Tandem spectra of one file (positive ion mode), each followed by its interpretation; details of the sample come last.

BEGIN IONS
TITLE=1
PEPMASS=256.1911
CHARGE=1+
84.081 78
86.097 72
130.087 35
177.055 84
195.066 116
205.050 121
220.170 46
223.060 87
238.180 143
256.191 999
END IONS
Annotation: Ion formula probably C14H26NO3+. Observed at 2.2 min.

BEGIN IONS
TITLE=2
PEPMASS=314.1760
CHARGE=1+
58.066 637 C3H8N+
70.066 314 C4H8N+
72.081 254 C4H10N+
84.081 286 C5H10N+
86.097 480 C5H12N+
116.071 399 C5H10NO2+
121.065 187 C8H9O+
129.103 210
173.129 293
314.176 999 precursor
END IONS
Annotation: [M]+ of C19H24NO3; a weak lead is Lotusine, COc1cc2c(cc1O)CC[N+](C)(C)C2Cc1ccc(O)cc1 or something close to it. (p = 0.51). Observed at 2.2 min.

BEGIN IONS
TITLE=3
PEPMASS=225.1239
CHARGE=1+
107.049 363 C7H7O+
149.060 352 C9H9O2+ (C2H8N2O lost)
151.076 207 C9H11O2+ (C2H6N2O lost)
163.087 202 C9H11N2O+ (C2H6O2 lost)
183.077 391 C8H11N2O3+ (C3H6 lost)
207.113 232 C11H15N2O2+ (H2O lost)
209.081 214
209.093 510 C10H13N2O3+ (CH4 lost)
211.072 999
225.124 213 precursor
END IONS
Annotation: C11H17N2O3+; most likely C11H16N2O3 as [M+H]+. No structure assigned. This scan alone may not settle the call. (p = 0.71). Observed at 2.2 min.

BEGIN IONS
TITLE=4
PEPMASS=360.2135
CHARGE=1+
70.066 263 C4H8N+
72.081 828 C4H10N+
84.045 234 C4H6NO+
84.081 200 C5H10N+
86.097 999 C5H12N+
116.071 168 C5H10NO2+
118.087 937 C5H12NO2+
197.129 574 C10H17N2O2+
215.139 578 C10H19N2O3+
243.134 172 C11H19N2O4+
END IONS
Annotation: [M+H]+ of C16H29N3O6; a weak lead is Glu-Ile-Val, CCC(C)C(NC(=O)C(N)CCC(=O)O)C(=O)NC(C(=O)O)C(C)C or something close to it. (p = 0.51). Observed at 2.2 min.
Possible structures for C16H29N3O6 [M+H]+ (probability): Glu-Ile-Val, CCC(C)C(NC(=O)C(N)CCC(=O)O)C(=O)NC(C(=O)O)C(C)C, p=0.34 | Glu-Leu-Val, CC(C)CC(NC(=O)C(N)CCC(=O)O)C(=O)NC(C(=O)O)C(C)C, p=0.09 | none of these, p=0.57

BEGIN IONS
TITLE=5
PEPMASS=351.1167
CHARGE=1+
70.066 76 C4H8N+
84.081 78 C5H10N+
86.097 186 C5H12N+
116.071 51 C5H10NO2+
173.129 233 C8H17N2O2+
248.140 49
249.085 236 C10H14N2NaO4+
289.116 74 C13H18N2NaO4+ (CH2O3 lost)
307.090 56 C12H16N2NaO6+ (C2H4O lost)
351.117 999 precursor
END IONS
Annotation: C14H20N2NaO7+; most likely C14H20N2O7 as [M+Na]+. No structure assigned. (p = 0.71). Observed at 2.2 min.
Possible structures for C14H20N2O7 [M+Na]+ (probability): COC1=C(NC(C(=O)O)C(C)O)CC(CO)=CC1=NCC(=O)O, p=0.46 | CC=C(NC1=C(OC)C(=NCC(=O)O)CC(O)(CO)C1)C(=O)O, p=0.15 | none of these, p=0.39

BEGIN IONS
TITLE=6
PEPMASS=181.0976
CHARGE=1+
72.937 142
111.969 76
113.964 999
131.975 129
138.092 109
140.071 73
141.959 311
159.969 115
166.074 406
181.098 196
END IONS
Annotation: Ion formula C9H13N2O2+; adduct and structure open. This scan alone may not settle the call. Some main peaks are unassigned, so the spectrum may be mixed. Observed at 2.2 min.

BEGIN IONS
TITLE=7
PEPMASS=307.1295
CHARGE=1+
70.065 530 C4H8N+
84.081 283 C5H10N+
86.097 464 C5H12N+
116.071 531 C5H10NO2+
120.081 602 C8H10N+
165.037 282
225.076 417 C11H13O5+ (C4H6N2 lost)
248.116 999 C13H16N2O3+•
275.092 373
307.129 918 precursor
END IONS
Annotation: Ion formula probably C15H19N2O5+. Another ion of the same compound would help confirm this. (p = 0.61). Observed at 2.2 min.

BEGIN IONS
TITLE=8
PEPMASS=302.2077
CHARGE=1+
72.081 393 C4H10N+
84.081 231 C5H10N+
86.097 999 C5H12N+
157.134 534 C8H17N2O+
158.118 410 C8H16NO2+
185.129 224 C9H17N2O2+
195.092 372
255.134 365
285.099 235
285.124 661
END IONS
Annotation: C14H28N3O4+; most likely C14H27N3O4 as [M+H]+. No structure assigned. This scan alone may not settle the call. (p = 0.91). Observed at 2.2 min.

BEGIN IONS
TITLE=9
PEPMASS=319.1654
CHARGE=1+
70.066 112 C4H8N+
84.081 151 C5H10N+
86.097 430 C5H12N+
89.023 197 C3H5O3+
104.053 114
143.118 694 C7H15N2O+
150.059 281
171.113 110 C8H15N2O2+
219.113 175 C12H15N2O2+
319.166 999 precursor
END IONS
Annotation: Ion formula probably C17H23N2O4+. This spectrum alone may not be enough to confirm it. (p = 0.78). Observed at 2.3 min.

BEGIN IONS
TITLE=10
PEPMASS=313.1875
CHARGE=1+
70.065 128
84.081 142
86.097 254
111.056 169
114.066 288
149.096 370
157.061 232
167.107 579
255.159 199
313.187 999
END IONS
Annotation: Candidate ion formulas, none certain: C14H25N4O4+ 0.67. Top candidate: [M+H]+ of C14H24N4O4. If C14H25N4O4+: fragments: 167.107 C10H15O2+, 157.061 C6H9N2O3+, 149.096 C10H13O+, 114.066 C4H8N3O+, 111.056 C5H7N2O+, 86.097 C5H12N+, 84.081 C5H10N+, 70.065 C4H8N+. Observed at 2.3 min.

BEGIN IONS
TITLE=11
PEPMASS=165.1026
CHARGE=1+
84.960 770
86.097 68
110.060 92 C6H8NO+ (C3H5N lost)
120.081 999 C8H10N+ (CH3NO lost)
121.065 108 C8H9O+ (CH4N2 lost)
124.076 771 C7H10NO+ (C2H3N lost)
125.079 63
125.084 247
138.092 102 C8H12NO+ (HCN lost)
165.103 452 precursor
END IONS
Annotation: Ion formula probably C9H13N2O+. Possibly formed in the source. (p = 0.84). Observed at 2.3 min.

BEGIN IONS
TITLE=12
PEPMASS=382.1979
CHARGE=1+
70.066 77 C4H8N+
86.097 329 C5H12N+
87.055 93 C3H7N2O+
110.072 76 C5H8N3+
136.076 112 C8H10NO+
165.055 76 C9H9O3+
173.129 999 C8H17N2O2+
174.132 100
182.082 163 C9H12NO3+
201.124 192 C9H17N2O3+
END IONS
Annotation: C18H28N3O6+; most likely C18H27N3O6 as [M+H]+. No structure assigned. Likely class: Polypeptides. (p = 1.00). Observed at 2.3 min.
Possible structures for C18H27N3O6 [M+H]+ (probability): Ser-Leu-Tyr, CC(C)CC(NC(=O)C(N)CO)C(=O)NC(Cc1ccc(O)cc1)C(=O)O, p=0.30 | Ser-Ile-Tyr, CCC(C)C(NC(=O)C(N)CO)C(=O)NC(Cc1ccc(O)cc1)C(=O)O, p=0.12 | none of these, p=0.58

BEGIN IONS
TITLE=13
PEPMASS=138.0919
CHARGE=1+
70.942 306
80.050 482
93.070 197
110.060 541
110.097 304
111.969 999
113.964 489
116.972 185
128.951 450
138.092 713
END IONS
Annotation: Ion formula probably C8H12NO+. This scan alone may not settle the call. Some main peaks are unassigned, so the spectrum may be mixed. Observed at 2.3 min.

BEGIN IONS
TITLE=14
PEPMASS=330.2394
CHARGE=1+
70.065 143 C4H8N+
72.081 658 C4H10N+
86.097 999 C5H12N+
128.107 122 C7H14NO+
146.118 122 C7H16NO2+
173.129 222 C8H17N2O2+
185.165 595 C10H21N2O+
201.124 202 C9H17N2O3+
213.160 180 C11H21N2O2+
233.150 126 C10H21N2O4+ (C6H11N lost)
END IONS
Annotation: C16H32N3O4+; most likely C16H31N3O4 as [M+H]+. No structure assigned. (p = 0.95). Observed at 2.3 min.
Possible structures for C16H31N3O4 [M+H]+ (probability): Leu-Val-Val, CC(C)CC(N)C(=O)NC(C(=O)NC(C(=O)O)C(C)C)C(C)C, p=0.11 | Ile-Val-Val, CCC(C)C(N)C(=O)NC(C(=O)NC(C(=O)O)C(C)C)C(C)C, p=0.05 | Val-Ile-Val, CCC(C)C(NC(=O)C(N)C(C)C)C(=O)NC(C(=O)O)C(C)C, p=0.05 | Val-Leu-Val, CC(C)CC(NC(=O)C(N)C(C)C)C(=O)NC(C(=O)O)C(C)C, p=0.03 | none of these, p=0.76

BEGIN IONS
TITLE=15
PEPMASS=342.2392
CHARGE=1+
70.065 191 C4H8N+
72.081 85 C4H10N+
84.081 86 C5H10N+
86.097 999 C5H12N+
87.100 49
116.071 653 C5H10NO2+
129.103 70 C6H13N2O+
199.181 416 C11H23N2O+
200.185 62
227.176 147 C12H23N2O2+
END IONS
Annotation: [M+H]+ of C17H31N3O4; a weak lead is Ile-Ile-Pro, CCC(C)C(N)C(=O)NC(C(=O)N1CCCC1C(=O)O)C(C)CC or something close to it. (p = 0.52). Observed at 2.3 min.
Possible structures for C17H31N3O4 [M+H]+ (probability): Ile-Ile-Pro, CCC(C)C(N)C(=O)NC(C(=O)N1CCCC1C(=O)O)C(C)CC, p=0.25 | Ile-Leu-Pro, CCC(C)C(N)C(=O)NC(CC(C)C)C(=O)N1CCCC1C(=O)O, p=0.08 | Leu-Ile-Pro, CCC(C)C(NC(=O)C(N)CC(C)C)C(=O)N1CCCC1C(=O)O, p=0.05 | Leu-Leu-Pro, CC(C)CC(N)C(=O)NC(CC(C)C)C(=O)N1CCCC1C(=O)O, p=0.05 | none of these, p=0.57

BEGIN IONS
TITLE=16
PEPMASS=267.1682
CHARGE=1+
81.070 301 C6H9+
133.102 313 C10H13+
135.081 375 C9H11O+
151.112 305 C10H15O+
179.107 382 C11H15O2+ (CH9N2NaO lost)
191.144 377
193.123 338 C12H17O2+ (H7N2NaO lost)
233.154 730
251.164 503
267.169 999 precursor
END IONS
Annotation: C12H24N2NaO3+; most likely C12H24N2O3 as [M+Na]+. No structure assigned. Likely class: Carboxylic acids and derivatives. This scan alone may not settle the call. (p = 0.71). Observed at 2.3 min.
Possible structures for C12H24N2O3 [M+Na]+ (probability): Leucylleucine, CC(C)CC(N)C(=O)NC(CC(C)C)C(=O)O, p=0.11 | H-Ile-Leu-OH, CCC(C)C(N)C(=O)NC(CC(C)C)C(=O)O, p=0.08 | Isoleucylisoleucine, CCC(C)C(N)C(=O)NC(C(=O)O)C(C)CC, p=0.05 | H-Leu-Ile-OH, CCC(C)C(NC(=O)C(N)CC(C)C)C(=O)O, p=0.03 | none of these, p=0.73

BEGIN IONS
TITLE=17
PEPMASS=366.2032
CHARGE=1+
70.065 137 C4H8N+
84.081 119 C5H10N+
86.097 999 C5H12N+
120.081 96 C8H10N+
136.076 168 C8H10NO+
157.134 917 C8H17N2O+
158.137 82
165.055 110 C9H9O3+
182.082 226 C9H12NO3+
185.129 241 C9H17N2O2+
END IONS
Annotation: [M+H]+ of C18H27N3O5; a weak lead is Ala-Ile-Tyr, CCC(C)C(NC(=O)C(C)N)C(=O)NC(Cc1ccc(O)cc1)C(=O)O or something close to it. Likely class: Polypeptides. (p = 0.52). Observed at 2.3 min.
Possible structures for C18H27N3O5 [M+H]+ (probability): Ile-Ala-Tyr, CCC(C)C(N)C(=O)NC(C)C(=O)NC(Cc1ccc(O)cc1)C(=O)O, p=0.17 | Ala-Ile-Tyr, CCC(C)C(NC(=O)C(C)N)C(=O)NC(Cc1ccc(O)cc1)C(=O)O, p=0.10 | Leu-Ala-Tyr, CC(C)CC(N)C(=O)NC(C)C(=O)NC(Cc1ccc(O)cc1)C(=O)O, p=0.06 | none of these, p=0.67

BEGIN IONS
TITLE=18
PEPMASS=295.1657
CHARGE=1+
72.081 130 C4H10N+
80.050 77 C5H6N+
84.081 42 C5H10N+
86.097 54 C5H12N+
101.060 45 C5H9O2+
132.102 152 C6H14NO2+
136.076 723 C8H10NO+
137.079 66
180.102 999 C10H14NO2+
295.165 94 precursor
END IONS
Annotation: [M+H]+ of C15H22N2O4; a weak lead is H-Tyr-Leu-OH, CC(C)CC(NC(=O)C(N)Cc1ccc(O)cc1)C(=O)O or something close to it. Likely class: Carboxylic acids and derivatives. (p = 0.56). Observed at 2.3 min.

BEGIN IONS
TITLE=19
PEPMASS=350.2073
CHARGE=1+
70.066 264 C4H8N+
72.081 179 C4H10N+
84.081 230 C5H10N+
86.097 999 C5H12N+
120.081 763 C8H10N+
121.065 524 C8H9O+
143.082 703 C6H11N2O2+
191.085 322 C15H11+
207.113 239 C11H15N2O2+
233.165 380 C14H21N2O+
END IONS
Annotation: [M+H]+ of C18H27N3O4; a weak lead is Leu-Ala-Phe, CC(C)CC(N)C(=O)NC(C)C(=O)NC(Cc1ccccc1)C(=O)O or something close to it. (p = 0.52). Observed at 2.4 min.

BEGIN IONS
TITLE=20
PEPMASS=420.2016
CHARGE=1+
70.066 479 C4H8N+
72.081 260 C4H10N+
84.081 294 C5H10N+
86.097 597 C5H12N+
87.044 849 C4H7O2+
107.049 527 C7H7O+
141.055 221 C7H9O3+
169.050 229 C8H9O4+
193.087 999 C11H13O3+
420.204 281 precursor
END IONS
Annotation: Ion formula probably C22H30NO7+. (p = 0.53). Observed at 2.4 min.

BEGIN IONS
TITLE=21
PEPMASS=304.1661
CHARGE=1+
72.081 695 C4H10N+
86.097 279 C5H12N+
101.060 363 C5H9O2+
144.081 278 C10H10N+
144.102 531 C7H14NO2+
159.092 763 C10H11N2+
188.075 999
205.098 300 C11H13N2O2+ (C5H9NO lost)
287.139 362 C16H19N2O3+ (NH3 lost)
288.142 258
END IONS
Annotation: Likely Val-trp, CC(C)C(N)C(=O)NC(Cc1c[nH]c2ccccc12)C(=O)O or a close isomer (C16H21N3O3, [M+H]+). Likely class: Carboxylic acids and derivatives. (p = 0.71). Observed at 2.4 min.
Possible structures for C16H21N3O3 [M+H]+ (probability): Val-trp, CC(C)C(N)C(=O)NC(Cc1c[nH]c2ccccc12)C(=O)O, p=0.71 | tryptophylvaline, CC(C)C(NC(=O)C(N)Cc1c[nH]c2ccccc12)C(=O)O, p=0.04 | 2-(2-aminopentanoylamino)-3-(1H-indol-3-yl)propanoic acid, CCCC(N)C(=O)NC(Cc1c[nH]c2ccccc12)C(=O)O, p=0.03 | none of these, p=0.22

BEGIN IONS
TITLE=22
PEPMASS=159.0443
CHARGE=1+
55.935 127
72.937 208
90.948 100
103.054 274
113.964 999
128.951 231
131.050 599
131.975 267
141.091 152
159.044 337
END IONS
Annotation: Ion formula probably C10H7O2+. Possibly formed in the source. Some main peaks are unassigned, so the spectrum may be mixed. Observed at 2.4 min.

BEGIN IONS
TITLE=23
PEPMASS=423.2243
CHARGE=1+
70.066 433 C4H8N+
72.081 354 C4H10N+
84.081 348 C5H10N+
86.097 999 C5H12N+
120.081 305 C8H10N+
129.103 187 C6H13N2O+
132.102 504 C6H14NO2+
136.076 642 C8H10NO+
246.124 264 C13H16N3O2+
247.108 319 C13H15N2O3+
END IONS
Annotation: [M+H]+ of C20H30N4O6; a weak lead is Gln-Tyr-Ile, CCC(C)C(NC(=O)C(Cc1ccc(O)cc1)NC(=O)C(N)CCC(N)=O)C(=O)O or something close to it. Likely class: Polypeptides. (p = 0.51). Observed at 2.4 min.
Possible structures for C20H30N4O6 [M+H]+ (probability): Gln-Tyr-Leu, CC(C)CC(NC(=O)C(Cc1ccc(O)cc1)NC(=O)C(N)CCC(N)=O)C(=O)O, p=0.17 | Gln-Tyr-Ile, CCC(C)C(NC(=O)C(Cc1ccc(O)cc1)NC(=O)C(N)CCC(N)=O)C(=O)O, p=0.14 | none of these, p=0.69

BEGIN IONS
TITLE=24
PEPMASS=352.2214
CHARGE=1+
72.081 257 C4H10N+
84.081 326 C5H10N+
86.097 232 C5H12N+
120.081 492 C8H10N+
130.087 171 C6H12NO2+
164.071 206 C9H10NO2+
182.082 157 C9H12NO3+
207.113 999
253.152 478 C11H22N2NaO3+ (C5H9NO lost)
352.221 983 precursor
END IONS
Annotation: C16H31N3NaO4+; most likely C16H31N3O4 as [M+Na]+. No structure assigned. (p = 0.85). Observed at 2.4 min.

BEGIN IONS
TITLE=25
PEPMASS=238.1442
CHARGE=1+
135.044 89 C8H7O2+
175.124 41
178.087 60 C10H12NO2+ (C3H8O lost)
179.071 999 C10H11O3+ (C3H9N lost)
180.066 113 C9H10NO3+ (C4H10 lost)
180.074 118
221.129 85
222.076 44
238.144 137 precursor
END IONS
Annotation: C13H20NO3+; most likely C13H20NO3 as [M]+. No structure assigned. (p = 0.76). Observed at 2.4 min.

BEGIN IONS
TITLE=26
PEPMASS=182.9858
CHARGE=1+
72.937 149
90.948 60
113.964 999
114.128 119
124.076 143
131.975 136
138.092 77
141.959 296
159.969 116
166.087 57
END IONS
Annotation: Likely inorganic or metal-containing ion. (p = 0.80). Observed at 2.4 min.

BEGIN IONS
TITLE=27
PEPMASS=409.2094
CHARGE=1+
70.065 191 C4H8N+
84.081 235 C5H10N+
86.097 496 C5H12N+
120.081 249 C8H10N+
129.103 218 C6H13N2O+
136.076 999 C8H10NO+
146.060 260 C9H8NO+
233.092 235 C12H13N2O3+
250.119 768 C12H16N3O3+
251.103 226 C12H15N2O4+
END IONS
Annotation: C19H29N4O6+; most likely C19H28N4O6 as [M+H]+. No structure assigned. Likely class: Polypeptides. (p = 1.00). Observed at 2.4 min.
Possible structures for C19H28N4O6 [M+H]+ (probability): Asn-Tyr-Ile, CCC(C)C(NC(=O)C(Cc1ccc(O)cc1)NC(=O)C(N)CC(N)=O)C(=O)O, p=0.10 | Asn-Tyr-Leu, CC(C)CC(NC(=O)C(Cc1ccc(O)cc1)NC(=O)C(N)CC(N)=O)C(=O)O, p=0.07 | none of these, p=0.83

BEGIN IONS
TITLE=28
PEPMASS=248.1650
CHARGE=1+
55.055 70 C4H7+
83.049 26 C5H7O+
101.060 115 C5H9O2+
124.087 71
135.117 65 C10H15+
148.112 307 C10H14N+
149.116 37
153.128 32 C10H17O+ (C5H5NO lost)
177.128 26 C12H17O+ (C3H5NO lost)
248.165 999 precursor
END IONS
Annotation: Ion formula probably C15H22NO2+. (p = 0.88). Observed at 2.4 min.

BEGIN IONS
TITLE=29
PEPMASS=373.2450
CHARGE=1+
70.066 132 C4H8N+
72.081 124 C4H10N+
84.081 115 C5H10N+
86.097 999 C5H12N+
129.066 87 C5H9N2O2+
132.102 266 C6H14NO2+
196.145 212 C10H18N3O+
197.129 162 C10H17N2O2+
199.181 172 C11H23N2O+
214.156 119 C10H20N3O2+
END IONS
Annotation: [M+H]+ of C17H32N4O5; a weak lead is Gln-Leu-Ile, CCC(C)C(NC(=O)C(CC(C)C)NC(=O)C(N)CCC(N)=O)C(=O)O or something close to it. (p = 0.52). Observed at 2.4 min.
Possible structures for C17H32N4O5 [M+H]+ (probability): Gln-Ile-Leu, CCC(C)C(NC(=O)C(N)CCC(N)=O)C(=O)NC(CC(C)C)C(=O)O, p=0.08 | Gln-Leu-Ile, CCC(C)C(NC(=O)C(CC(C)C)NC(=O)C(N)CCC(N)=O)C(=O)O, p=0.05 | Gln-Leu-Leu, CC(C)CC(NC(=O)C(CC(C)C)NC(=O)C(N)CCC(N)=O)C(=O)O, p=0.05 | none of these, p=0.82

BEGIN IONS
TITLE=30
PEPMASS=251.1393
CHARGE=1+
84.081 90 C5H10N+
86.097 120 C5H12N+
120.081 898 C8H10N+
121.085 87
148.113 64 C10H14N+
180.102 999 C10H14NO2+ (C3H5NO lost)
181.106 108
191.119 78 C11H15N2O+ (C2H4O2 lost)
194.118 75 C11H16NO2+ (C2H3NO lost)
221.129 71 C12H17N2O2+ (CH2O lost)
END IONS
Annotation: [M+H]+ of C13H18N2O3; a weak lead is COC(=O)C(Cc1ccccc1)NC(=O)C(C)N or something close to it. Likely class: Carboxylic acids and derivatives. (p = 0.59). Observed at 2.4 min.
Possible structures for C13H18N2O3 [M+H]+ (probability): COC(=O)C(Cc1ccccc1)NC(=O)C(C)N, p=0.59 | none of these, p=0.41

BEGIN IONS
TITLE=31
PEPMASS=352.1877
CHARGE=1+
72.081 123 C4H10N+
84.081 180 C5H10N+
86.097 307 C5H12N+
120.081 147 C8H10N+
132.102 114 C6H14NO2+
136.076 954 C8H10NO+
154.084 114
193.098 999 C10H13N2O2+
221.092 133 C11H13N2O3+
239.137 516
END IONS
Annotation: C17H26N3O5+; most likely C17H25N3O5 as [M+H]+. No structure assigned. (p = 0.81). Observed at 2.4 min.

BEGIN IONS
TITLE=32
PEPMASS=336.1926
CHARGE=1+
70.066 267 C4H8N+
72.081 230 C4H10N+
84.081 380 C5H10N+
86.097 506 C5H12N+
116.071 157 C5H10NO2+
120.081 999 C8H10N+
129.103 159 C6H13N2O+
191.118 619 C11H15N2O+
192.139 348 C12H18NO+
219.113 134 C12H15N2O2+
END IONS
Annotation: [M+H]+ of C17H25N3O4; a weak lead is Ala-Phe-Val, CC(N)C(=O)NC(Cc1ccccc1)C(=O)NC(C(=O)O)C(C)C or something close to it. (p = 0.52). Observed at 2.4 min.

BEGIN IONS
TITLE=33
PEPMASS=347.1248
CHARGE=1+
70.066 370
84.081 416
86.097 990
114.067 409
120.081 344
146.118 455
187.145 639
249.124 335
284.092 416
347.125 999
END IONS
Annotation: Candidate ion formulas, none certain: C17H19N2O6+ 0.75. Top candidate: [M+H]+ of C17H18N2O6. If C17H19N2O6+: fragments: 284.092 C16H14NO4+, 249.124 C13H17N2O3+, 120.081 C8H10N+, 86.097 C5H12N+, 84.081 C5H10N+, 70.066 C4H8N+. Observed at 2.5 min.

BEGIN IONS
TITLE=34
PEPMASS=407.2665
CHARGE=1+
70.066 427 C4H8N+
72.081 449 C4H10N+
84.045 158 C4H6NO+
84.081 775 C5H10N+
86.097 999 C5H12N+
110.072 116 C5H8N3+
116.071 156 C5H10NO2+
120.081 251 C8H10N+
129.103 793 C6H13N2O+
136.076 151 C8H10NO+
END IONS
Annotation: C21H35N4O4+; most likely C21H34N4O4 as [M+H]+. No structure assigned. Likely class: Polypeptides. (p = 0.94). Observed at 2.5 min.
Possible structures for C21H34N4O4 [M+H]+ (probability): Lys-Leu-Phe, CC(C)CC(NC(=O)C(N)CCCCN)C(=O)NC(Cc1ccccc1)C(=O)O, p=0.17 | Lys-Ile-Phe, CCC(C)C(NC(=O)C(N)CCCCN)C(=O)NC(Cc1ccccc1)C(=O)O, p=0.12 | Leu-Lys-Phe, CC(C)CC(N)C(=O)NC(CCCCN)C(=O)NC(Cc1ccccc1)C(=O)O, p=0.05 | none of these, p=0.66

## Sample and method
Species: Homo sapiens
Instrument: Q Exactive
This injection: material: feces; extract: methanol-water (1:1); material form: lyophilized; treatment: omnivore diet; method: Q Exactive, C18 reverse phase, positive mode
Title: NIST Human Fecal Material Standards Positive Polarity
